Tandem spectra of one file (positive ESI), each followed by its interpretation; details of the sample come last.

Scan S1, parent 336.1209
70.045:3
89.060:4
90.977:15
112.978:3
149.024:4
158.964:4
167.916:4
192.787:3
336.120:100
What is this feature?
The ion is C18H19NNaO4+. Another ion of the same compound would help confirm this. Observed at 379 s.

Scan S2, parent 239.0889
57.070:5 C4H9+
59.050:3 C3H7O+
87.044:4 C4H7O2+
89.060:13 C4H9O2+
90.976:10
95.086:3 C7H11+
105.034:16 C7H5O+
119.086:3 C9H11+
133.086:5 C6H13O3+
163.075:6 C10H11O2+
177.153:3
194.945:3
239.089:100 C10H16NaO5+ (precursor)
What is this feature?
Tentatively Lactone G (AA-DEG), O=C1CCCCC(=O)OCCOCCO1 (C10H16O5, [M+Na]+). Another ion of the same compound would help confirm this. Observed at 379 s.

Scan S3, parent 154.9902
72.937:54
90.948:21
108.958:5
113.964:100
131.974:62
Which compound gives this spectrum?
Likely inorganic or metal-containing ion. Observed at 381 s.

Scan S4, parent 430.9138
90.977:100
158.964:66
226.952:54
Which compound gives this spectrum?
Likely inorganic or metal-containing ion. Observed at 381 s.

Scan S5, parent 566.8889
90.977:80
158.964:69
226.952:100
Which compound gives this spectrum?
Likely inorganic or metal-containing ion. Observed at 382 s.

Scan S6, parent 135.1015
59.050:20 C3H7O+
71.029:15
73.065:100 C4H9O+
83.037:5
89.060:8 C4H9O2+
91.054:27
93.070:4
107.086:24
Which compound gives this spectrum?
Best ion formula, uncertain: C6H15O3+. This spectrum alone may not be enough to confirm it. Observed at 382 s.
Possible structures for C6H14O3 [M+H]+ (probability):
- 2-(2-Ethoxyethoxy)ethanol, CCOCCOCCO (0.25)
- Diglyme, COCCOCCOC (0.04)
- not listed (0.71)

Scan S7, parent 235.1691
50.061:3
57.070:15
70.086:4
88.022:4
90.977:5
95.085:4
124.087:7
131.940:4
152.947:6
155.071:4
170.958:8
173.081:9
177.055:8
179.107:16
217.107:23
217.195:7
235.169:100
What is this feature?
The ion is C15H23O2+. Observed at 386 s.

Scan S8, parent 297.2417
51.899:5
57.070:10 C4H9+
64.059:6
71.086:11 C5H11+
81.070:11 C6H9+
83.086:8 C6H11+
90.977:7
95.049:100 C6H7O+
95.085:7 C7H11+
221.191:39 C15H25O+
232.928:34
250.939:41
261.222:8 C18H29O+
279.232:32 C18H31O2+
What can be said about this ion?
C18H33O3+; most likely C18H32O3 as [M+H]+. No structure assigned. Observed at 387 s.

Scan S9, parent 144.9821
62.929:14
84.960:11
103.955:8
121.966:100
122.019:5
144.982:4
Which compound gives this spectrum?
Likely inorganic or metal-containing ion. Observed at 389 s.

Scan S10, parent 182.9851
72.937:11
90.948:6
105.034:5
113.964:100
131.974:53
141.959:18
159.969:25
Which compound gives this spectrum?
Likely inorganic or metal-containing ion. Observed at 390 s.

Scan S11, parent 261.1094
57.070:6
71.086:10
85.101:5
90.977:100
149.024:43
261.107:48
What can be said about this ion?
Fragments with one fitting formula: 71.086 C5H11+, 57.070 C4H9+. Observed at 390 s.

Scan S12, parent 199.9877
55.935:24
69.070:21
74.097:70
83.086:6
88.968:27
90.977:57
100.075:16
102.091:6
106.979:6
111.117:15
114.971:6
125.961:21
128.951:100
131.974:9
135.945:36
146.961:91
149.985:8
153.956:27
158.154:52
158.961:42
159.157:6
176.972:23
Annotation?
Likely inorganic or metal-containing ion. Observed at 391 s.

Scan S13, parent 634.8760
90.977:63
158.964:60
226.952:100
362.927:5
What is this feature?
Likely inorganic or metal-containing ion. Observed at 393 s.

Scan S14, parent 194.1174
58.066:15 C3H8N+
89.060:3
135.044:50 C8H7O2+
136.047:3
138.066:6
194.117:100 C11H16NO2+ (precursor)
What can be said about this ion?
Tentatively (4-carboxyphenyl)methyl-trimethylazanium, C[N+](C)(C)Cc1ccc(C(=O)O)cc1 (C11H16NO2, [M]+). Observed at 393 s.
Possible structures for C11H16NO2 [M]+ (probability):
- (4-carboxyphenyl)methyl-trimethylazanium, C[N+](C)(C)Cc1ccc(C(=O)O)cc1 (0.57)
- (3-carboxyphenyl)methyl-trimethylazanium, C[N+](C)(C)Cc1cccc(C(=O)O)c1 (0.06)
- not listed (0.37)

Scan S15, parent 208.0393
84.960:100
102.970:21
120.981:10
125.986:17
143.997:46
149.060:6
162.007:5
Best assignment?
Reads as calcium adduct ion (CaC7H10N3O2+). Observed at 397 s.

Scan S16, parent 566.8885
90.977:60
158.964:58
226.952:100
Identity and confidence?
Likely inorganic or metal-containing ion. Observed at 398 s.

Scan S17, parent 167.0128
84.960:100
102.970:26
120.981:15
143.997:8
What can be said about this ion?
Likely inorganic or metal-containing ion. Observed at 401 s.

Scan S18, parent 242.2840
57.070:36 C4H9+
60.045:60
71.086:25 C5H11+
85.101:19 C6H13+
242.284:100 C16H36N+ (precursor)
What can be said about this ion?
The ion is C16H36N+. Class: Organonitrogen compounds. Observed at 403 s.

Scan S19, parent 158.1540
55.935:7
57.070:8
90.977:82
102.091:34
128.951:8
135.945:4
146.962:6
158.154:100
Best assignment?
C9H20NO+; most likely C9H19NO as [M+H]+. No structure assigned. Observed at 408 s.

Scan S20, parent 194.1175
58.066:14 C3H8N+
89.060:2
107.049:2 C7H7O+
135.044:50 C8H7O2+
138.066:6
194.118:100 C11H16NO2+ (precursor)
Identity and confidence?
Tentatively (4-carboxyphenyl)methyl-trimethylazanium, C[N+](C)(C)Cc1ccc(C(=O)O)cc1 (C11H16NO2, [M]+). Observed at 409 s.
Possible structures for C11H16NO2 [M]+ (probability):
- (4-carboxyphenyl)methyl-trimethylazanium, C[N+](C)(C)Cc1ccc(C(=O)O)cc1 (0.57)
- (3-carboxyphenyl)methyl-trimethylazanium, C[N+](C)(C)Cc1cccc(C(=O)O)c1 (0.06)
- not listed (0.37)

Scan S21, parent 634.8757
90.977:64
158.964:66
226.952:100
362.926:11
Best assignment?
Likely inorganic or metal-containing ion. Observed at 410 s.

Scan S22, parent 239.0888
57.070:7 C4H9+
59.050:3 C3H7O+
73.029:3 C3H5O2+
81.071:3 C6H9+
89.060:19 C4H9O2+
90.977:6
95.086:4 C7H11+
105.033:16 C7H5O+
112.064:4
119.085:3 C9H11+
133.086:4 C6H13O3+
163.075:6 C10H11O2+
239.089:100 C10H16NaO5+ (precursor)
Best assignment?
Tentatively Lactone G (AA-DEG), O=C1CCCCC(=O)OCCOCCO1 (C10H16O5, [M+Na]+). Another ion of the same compound would help confirm this. Observed at 411 s.

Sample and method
Instrument: Q Exactive
This injection: method: C18 RP UHPLC positive, Q Exactive; material: standard mix; run type: standard
Data set: Neurogerm Core buffer-stored samples.
